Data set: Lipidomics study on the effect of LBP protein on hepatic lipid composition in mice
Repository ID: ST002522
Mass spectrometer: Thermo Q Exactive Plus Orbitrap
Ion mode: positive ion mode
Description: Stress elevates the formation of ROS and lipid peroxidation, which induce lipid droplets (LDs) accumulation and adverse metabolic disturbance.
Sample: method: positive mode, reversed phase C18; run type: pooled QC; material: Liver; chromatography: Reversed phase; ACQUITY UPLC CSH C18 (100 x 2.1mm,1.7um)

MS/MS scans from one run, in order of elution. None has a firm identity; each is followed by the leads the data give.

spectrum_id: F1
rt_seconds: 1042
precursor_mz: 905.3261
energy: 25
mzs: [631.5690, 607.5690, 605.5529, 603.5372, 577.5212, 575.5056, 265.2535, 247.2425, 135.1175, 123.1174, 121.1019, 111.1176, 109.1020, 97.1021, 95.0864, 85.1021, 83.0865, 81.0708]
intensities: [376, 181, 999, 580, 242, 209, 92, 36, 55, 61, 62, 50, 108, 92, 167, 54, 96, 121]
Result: Low-mass fragments fit 135.1175 C10H15+, 123.1174 C9H15+, 121.1019 C9H13+, 111.1176 C8H15+, 109.1020 C8H13+, 97.1021 C7H13+, 95.0864 C7H11+, 85.1021 C6H13+, 83.0865 C6H11+, 81.0708 C6H9+. The spectrum may be mixed.

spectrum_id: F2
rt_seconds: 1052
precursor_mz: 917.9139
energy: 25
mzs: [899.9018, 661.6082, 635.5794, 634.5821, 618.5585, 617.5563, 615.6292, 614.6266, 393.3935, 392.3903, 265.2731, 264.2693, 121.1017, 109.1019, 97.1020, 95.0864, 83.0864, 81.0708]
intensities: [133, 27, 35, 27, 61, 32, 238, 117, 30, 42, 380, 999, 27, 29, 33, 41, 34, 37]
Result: Tentative composition C60H118NO4+. The selected precursor is its M+1 isotope peak.

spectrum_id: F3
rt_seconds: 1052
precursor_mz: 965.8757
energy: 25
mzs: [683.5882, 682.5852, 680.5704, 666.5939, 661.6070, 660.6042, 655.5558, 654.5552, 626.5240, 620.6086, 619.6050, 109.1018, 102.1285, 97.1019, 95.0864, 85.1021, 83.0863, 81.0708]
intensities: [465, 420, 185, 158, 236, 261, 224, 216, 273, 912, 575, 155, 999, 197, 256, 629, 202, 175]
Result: Low-mass fragments fit 109.1018 C8H13+, 102.1285 C6H16N+, 97.1019 C7H13+, 95.0864 C7H11+, 85.1021 C6H13+, 83.0863 C6H11+, 81.0708 C6H9+.

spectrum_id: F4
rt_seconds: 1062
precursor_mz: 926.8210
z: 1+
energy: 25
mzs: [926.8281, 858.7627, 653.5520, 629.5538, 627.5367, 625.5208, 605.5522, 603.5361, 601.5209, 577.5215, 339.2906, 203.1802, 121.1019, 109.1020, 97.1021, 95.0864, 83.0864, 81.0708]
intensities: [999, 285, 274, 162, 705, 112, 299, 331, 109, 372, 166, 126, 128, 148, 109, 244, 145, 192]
label: ["C59H108NO6+ (precursor)", "C54H100NO6+", null, "C41H73O4+", null, null, null, null, null, "C37H69O4+", "C21H39O3+", "C15H23+", "C9H13+", "C8H13+", "C7H13+", "C7H11+", "C6H11+", "C6H9+"]
Result: Ion formula C59H108NO6+; adduct and structure open. Class: Glycerolipids. Confidence 1.00.

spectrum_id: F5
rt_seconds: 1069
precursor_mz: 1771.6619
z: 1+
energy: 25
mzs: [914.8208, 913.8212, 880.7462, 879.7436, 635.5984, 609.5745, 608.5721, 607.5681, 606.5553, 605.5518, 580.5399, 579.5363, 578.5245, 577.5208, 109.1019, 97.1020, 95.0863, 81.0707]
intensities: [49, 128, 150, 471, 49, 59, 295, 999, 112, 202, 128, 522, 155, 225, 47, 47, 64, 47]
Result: Tentative composition C112H220NO12+. This ion alone may not settle the call. Much of the strong signal is not assigned to this ion.

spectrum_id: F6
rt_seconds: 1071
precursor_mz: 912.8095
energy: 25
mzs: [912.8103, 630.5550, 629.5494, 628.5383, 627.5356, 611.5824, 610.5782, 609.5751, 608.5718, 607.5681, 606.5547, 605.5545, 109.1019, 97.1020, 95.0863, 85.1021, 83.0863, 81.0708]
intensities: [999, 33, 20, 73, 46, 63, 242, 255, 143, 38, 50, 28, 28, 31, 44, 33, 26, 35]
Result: Tentative composition C57H108NaO6+. The selected precursor is its M+1 isotope peak.

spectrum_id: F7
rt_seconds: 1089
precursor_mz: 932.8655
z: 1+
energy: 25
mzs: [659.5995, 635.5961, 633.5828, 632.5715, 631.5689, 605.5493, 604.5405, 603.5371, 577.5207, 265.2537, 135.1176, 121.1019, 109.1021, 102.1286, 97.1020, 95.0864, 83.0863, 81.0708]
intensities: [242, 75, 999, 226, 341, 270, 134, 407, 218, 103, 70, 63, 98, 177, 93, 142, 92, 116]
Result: Ion formula C59H114NO6+; adduct and structure open.

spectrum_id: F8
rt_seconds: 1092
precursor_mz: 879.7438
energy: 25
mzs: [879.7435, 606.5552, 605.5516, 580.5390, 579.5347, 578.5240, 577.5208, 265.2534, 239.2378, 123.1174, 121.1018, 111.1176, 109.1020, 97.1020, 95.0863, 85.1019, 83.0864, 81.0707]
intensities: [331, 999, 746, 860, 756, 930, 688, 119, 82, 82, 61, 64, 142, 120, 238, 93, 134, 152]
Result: Low-mass fragments fit 123.1174 C9H15+, 121.1018 C9H13+, 111.1176 C8H15+, 109.1020 C8H13+, 97.1020 C7H13+, 95.0863 C7H11+, 85.1019 C6H13+, 83.0864 C6H11+, 81.0707 C6H9+. The spectrum may be mixed.

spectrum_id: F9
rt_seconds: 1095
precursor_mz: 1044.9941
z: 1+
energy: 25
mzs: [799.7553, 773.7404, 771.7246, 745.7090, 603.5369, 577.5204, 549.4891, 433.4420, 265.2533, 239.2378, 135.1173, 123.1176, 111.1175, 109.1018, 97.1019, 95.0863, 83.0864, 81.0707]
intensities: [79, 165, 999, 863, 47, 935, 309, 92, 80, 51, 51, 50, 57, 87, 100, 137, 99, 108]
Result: Ion formula C67H130NO6+; adduct and structure open. This scan alone may not settle the call.

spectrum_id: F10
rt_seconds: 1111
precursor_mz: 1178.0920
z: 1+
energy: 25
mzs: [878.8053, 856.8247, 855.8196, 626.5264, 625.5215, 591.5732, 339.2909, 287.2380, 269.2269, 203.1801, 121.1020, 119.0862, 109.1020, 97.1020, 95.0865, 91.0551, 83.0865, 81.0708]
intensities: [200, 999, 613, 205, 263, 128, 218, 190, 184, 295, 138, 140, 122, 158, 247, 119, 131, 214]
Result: Ion formula C77H142NO6+; adduct and structure open. Class: Glycerolipids. The selected precursor is its M+1 isotope peak. Confidence 0.91.

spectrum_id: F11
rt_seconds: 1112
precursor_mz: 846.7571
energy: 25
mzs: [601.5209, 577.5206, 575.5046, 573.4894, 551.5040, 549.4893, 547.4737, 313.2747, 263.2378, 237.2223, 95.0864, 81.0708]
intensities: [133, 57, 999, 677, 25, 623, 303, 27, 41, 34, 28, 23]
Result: Ion formula C53H100NO6+; adduct and structure open. This scan alone may not settle the call.

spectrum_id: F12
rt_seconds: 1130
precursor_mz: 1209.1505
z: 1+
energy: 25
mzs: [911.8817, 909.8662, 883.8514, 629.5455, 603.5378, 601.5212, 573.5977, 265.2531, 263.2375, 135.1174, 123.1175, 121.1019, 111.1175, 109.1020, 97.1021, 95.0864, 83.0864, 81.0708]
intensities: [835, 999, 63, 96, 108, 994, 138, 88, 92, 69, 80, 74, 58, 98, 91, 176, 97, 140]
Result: Low-mass fragments fit 135.1174 C10H15+, 123.1175 C9H15+, 121.1019 C9H13+, 111.1175 C8H15+, 109.1020 C8H13+, 97.1021 C7H13+, 95.0864 C7H11+, 83.0864 C6H11+, 81.0708 C6H9+.

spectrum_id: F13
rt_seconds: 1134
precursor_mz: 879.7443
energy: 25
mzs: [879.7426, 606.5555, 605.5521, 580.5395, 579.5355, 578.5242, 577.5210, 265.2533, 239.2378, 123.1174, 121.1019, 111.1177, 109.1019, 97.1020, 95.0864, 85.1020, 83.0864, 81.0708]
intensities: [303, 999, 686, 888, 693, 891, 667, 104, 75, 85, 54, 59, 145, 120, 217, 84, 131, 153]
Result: Low-mass fragments fit 123.1174 C9H15+, 121.1019 C9H13+, 111.1177 C8H15+, 109.1019 C8H13+, 97.1020 C7H13+, 95.0864 C7H11+, 85.1020 C6H13+, 83.0864 C6H11+, 81.0708 C6H9+. The spectrum may be mixed.

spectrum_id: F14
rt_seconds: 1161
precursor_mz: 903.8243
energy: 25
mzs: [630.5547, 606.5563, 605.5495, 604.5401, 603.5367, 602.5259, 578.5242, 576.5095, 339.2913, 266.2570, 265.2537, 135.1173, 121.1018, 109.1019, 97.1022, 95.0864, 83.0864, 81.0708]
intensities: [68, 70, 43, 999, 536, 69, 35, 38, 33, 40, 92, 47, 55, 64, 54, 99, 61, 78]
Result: Ion formula C57H108NO6+; adduct and structure open. The selected precursor is its M+1 isotope peak.

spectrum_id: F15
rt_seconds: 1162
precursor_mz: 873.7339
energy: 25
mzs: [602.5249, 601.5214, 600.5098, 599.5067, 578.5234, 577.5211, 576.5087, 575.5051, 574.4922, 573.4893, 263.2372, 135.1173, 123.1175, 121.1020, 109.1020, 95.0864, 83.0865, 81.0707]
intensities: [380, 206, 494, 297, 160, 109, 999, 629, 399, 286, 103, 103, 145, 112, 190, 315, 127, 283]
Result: Low-mass fragments fit 135.1173 C10H15+, 123.1175 C9H15+, 121.1020 C9H13+, 109.1020 C8H13+, 95.0864 C7H11+, 83.0865 C6H11+, 81.0707 C6H9+.
